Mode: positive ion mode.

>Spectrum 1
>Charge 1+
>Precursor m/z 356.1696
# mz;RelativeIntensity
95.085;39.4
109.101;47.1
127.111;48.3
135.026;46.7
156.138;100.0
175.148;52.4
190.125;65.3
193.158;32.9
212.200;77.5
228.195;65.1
Candidate ion formulas, none certain: C18H30NO2S2+ 0.88. Top candidate: [M+H]+ of C18H29NO2S2. If C18H30NO2S2+: peaks explained: 228.195 C13H26NO2+, 212.200 C13H26NO+, 193.158 C13H21O+, 190.125 C9H20NOS+, 175.148 C13H19+, 156.138 C9H18NO+, 135.026 C8H7S+, 127.111 C8H15O+, 109.101 C8H13+, 95.085 C7H11+. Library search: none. Elutes at 660 s.

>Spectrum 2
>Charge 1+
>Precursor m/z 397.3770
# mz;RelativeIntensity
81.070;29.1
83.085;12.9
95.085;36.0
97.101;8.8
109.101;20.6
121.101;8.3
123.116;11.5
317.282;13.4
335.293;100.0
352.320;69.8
Neutral losses: C2H7N to 352.320. Small ions: 123.116 C9H15+, 121.101 C9H13+, 109.101 C8H13+, 97.101 C7H13+, 95.085 C7H11+, 83.085 C6H11+, 81.070 C6H9+. Candidate ion formulas, none certain: C24H49N2O2+ 0.28. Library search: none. Elutes at 661 s.

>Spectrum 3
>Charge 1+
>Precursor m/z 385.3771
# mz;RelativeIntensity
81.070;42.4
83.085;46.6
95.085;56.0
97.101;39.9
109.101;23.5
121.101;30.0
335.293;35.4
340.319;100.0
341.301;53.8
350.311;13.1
Neutral losses: C2H7N to 340.319. Small ions: 121.101 C9H13+, 109.101 C8H13+, 97.101 C7H13+, 95.085 C7H11+, 83.085 C6H11+, 81.070 C6H9+. No formula scored well. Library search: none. Elutes at 661 s.

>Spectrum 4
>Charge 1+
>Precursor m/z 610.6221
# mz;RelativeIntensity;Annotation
210.184;100.0;C13H24NO+
227.211;23.2;C13H27N2O+
281.293;16.3;C18H37N2+
282.278;46.6;C18H36NO+
299.304;10.8;C18H39N2O+
309.325;17.3;C20H41N2+
310.309;45.5;C20H40NO+
327.335;10.5;C20H43N2O+
547.516;20.3;
565.564;23.4;C36H73N2O2+ (C2H7N lost)
Best ion formula, uncertain: C38H80N3O2+. Confidence 0.58. Elutes at 663 s.
Chance of each structure for C38H76N2O2 [M+NH4]+: CCCCCCCCCCCCCCCCCC(=O)NCCNC(=O)CCCCCCCCCCCCCCCCC, p=0.47; none of these, p=0.53

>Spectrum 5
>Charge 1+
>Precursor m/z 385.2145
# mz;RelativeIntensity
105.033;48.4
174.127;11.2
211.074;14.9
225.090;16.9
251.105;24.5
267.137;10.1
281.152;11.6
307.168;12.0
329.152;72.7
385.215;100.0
Neutral losses: C4H8 to 329.152, C6H6 to 307.168. Candidate ion formulas, none certain: C27H29O2+ 0.77. If C27H29O2+: peaks explained: 329.152 C23H21O2+, 307.168 C21H23O2+, 281.152 C19H21O2+, 267.137 C18H19O2+, 251.105 C17H15O2+, 225.090 C15H13O2+, 211.074 C14H11O2+, 105.033 C7H5O+. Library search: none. Elutes at 664 s.

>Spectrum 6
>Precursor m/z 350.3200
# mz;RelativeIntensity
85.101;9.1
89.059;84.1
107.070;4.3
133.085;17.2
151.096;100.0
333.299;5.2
Small ions: 133.085 C6H13O3+, 89.059 C4H9O2+, 85.101 C6H13+. No formula scored well. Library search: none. Elutes at 664 s.

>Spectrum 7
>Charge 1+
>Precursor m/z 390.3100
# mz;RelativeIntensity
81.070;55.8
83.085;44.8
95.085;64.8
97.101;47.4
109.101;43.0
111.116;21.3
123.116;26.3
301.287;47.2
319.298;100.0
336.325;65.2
Small ions: 123.116 C9H15+, 111.116 C8H15+, 109.101 C8H13+, 97.101 C7H13+, 95.085 C7H11+, 83.085 C6H11+, 81.070 C6H9+. No formula scored well. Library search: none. Elutes at 665 s.

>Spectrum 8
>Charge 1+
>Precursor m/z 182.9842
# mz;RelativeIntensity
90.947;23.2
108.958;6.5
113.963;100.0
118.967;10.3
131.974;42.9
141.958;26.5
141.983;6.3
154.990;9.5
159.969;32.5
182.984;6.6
Likely inorganic or metal-containing ion. Confidence 0.80. Elutes at 666 s.

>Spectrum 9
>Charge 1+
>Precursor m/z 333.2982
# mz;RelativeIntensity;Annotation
85.101;17.2;C6H13+
89.059;100.0;
107.070;3.4;
133.085;12.3;
140.901;3.6;
151.096;36.6;C6H15O4+
154.031;3.3;
315.263;3.5;
Tentatively 2-[2-(2-tridecoxyethoxy)ethoxy]ethanol, CCCCCCCCCCCCCOCCOCCOCCO or a related isomer (C19H40O4, [M+H]+). Likely class: Organooxygen compounds. Confidence 0.61. Elutes at 668 s.
Chance of each structure for C19H40O4 [M+H]+: 2-[2-(2-tridecoxyethoxy)ethoxy]ethanol, CCCCCCCCCCCCCOCCOCCOCCO, p=0.61; 2-[2-[2-(11-methyldodecoxy)ethoxy]ethoxy]ethanol, CC(C)CCCCCCCCCCOCCOCCOCCO, p=0.04; none of these, p=0.35

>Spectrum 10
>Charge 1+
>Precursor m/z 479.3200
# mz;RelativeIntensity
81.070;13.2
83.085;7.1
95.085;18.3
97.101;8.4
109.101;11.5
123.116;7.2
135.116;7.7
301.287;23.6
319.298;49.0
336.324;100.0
Small ions: 135.116 C10H15+, 123.116 C9H15+, 109.101 C8H13+, 97.101 C7H13+, 95.085 C7H11+, 83.085 C6H11+, 81.070 C6H9+. Candidate ion formulas, none certain: C25H43N4O5+ 0.26. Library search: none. Elutes at 669 s.

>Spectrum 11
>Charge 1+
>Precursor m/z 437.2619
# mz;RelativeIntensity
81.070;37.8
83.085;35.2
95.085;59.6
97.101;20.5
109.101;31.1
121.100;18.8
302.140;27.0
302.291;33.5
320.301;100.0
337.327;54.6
Small ions: 121.100 C9H13+, 109.101 C8H13+, 97.101 C7H13+, 95.085 C7H11+, 83.085 C6H11+, 81.070 C6H9+. No formula scored well. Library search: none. Elutes at 670 s.

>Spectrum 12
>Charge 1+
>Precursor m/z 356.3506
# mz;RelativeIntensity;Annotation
81.070;27.5;C6H9+
83.085;44.1;C6H11+
91.057;62.7;
95.085;31.8;C7H11+
97.101;43.8;C7H13+
111.116;21.5;C8H15+
286.008;39.0;
303.302;26.0;
321.313;33.0;C22H41O+ (H2O + NH3 lost)
338.340;100.0;C22H44NO+ (H2O lost)
Ion C22H46NO2+, likely [M+H]+ of C22H45NO2; structure open. Likely class: Fatty Acyls. Confidence 0.84. Elutes at 670 s.

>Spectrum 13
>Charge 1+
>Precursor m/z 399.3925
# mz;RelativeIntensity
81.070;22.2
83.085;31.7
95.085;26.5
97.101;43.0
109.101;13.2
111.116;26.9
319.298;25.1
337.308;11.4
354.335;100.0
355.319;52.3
Neutral losses: C2H7N to 354.335. Small ions: 111.116 C8H15+, 109.101 C8H13+, 97.101 C7H13+, 95.085 C7H11+, 83.085 C6H11+, 81.070 C6H9+. No formula scored well. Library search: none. Elutes at 671 s.

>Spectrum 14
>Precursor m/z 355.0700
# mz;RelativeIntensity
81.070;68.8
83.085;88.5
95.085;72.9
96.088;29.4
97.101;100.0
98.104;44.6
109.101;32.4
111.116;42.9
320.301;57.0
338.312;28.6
Small ions: 111.116 C8H15+, 109.101 C8H13+, 97.101 C7H13+, 95.085 C7H11+, 83.085 C6H11+, 81.070 C6H9+. No formula scored well. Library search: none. Elutes at 671 s.

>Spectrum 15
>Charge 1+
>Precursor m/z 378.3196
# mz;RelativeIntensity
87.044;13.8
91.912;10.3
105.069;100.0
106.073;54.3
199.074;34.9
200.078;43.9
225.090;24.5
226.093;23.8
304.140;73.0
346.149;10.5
Composition C20H44NO5+; not identified further. A better scan would help confirm this. Some main peaks are unassigned, so the spectrum may be mixed. Elutes at 675 s.

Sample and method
Source given for the study: environmental samples
MS platform: Q Exactive
Method: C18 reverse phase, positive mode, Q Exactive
Extract: solid phase extraction (PPL), methanol
Setting: Amazon rain-forest soil
Material: soil dissolved organic matter
Title: Soil DOM
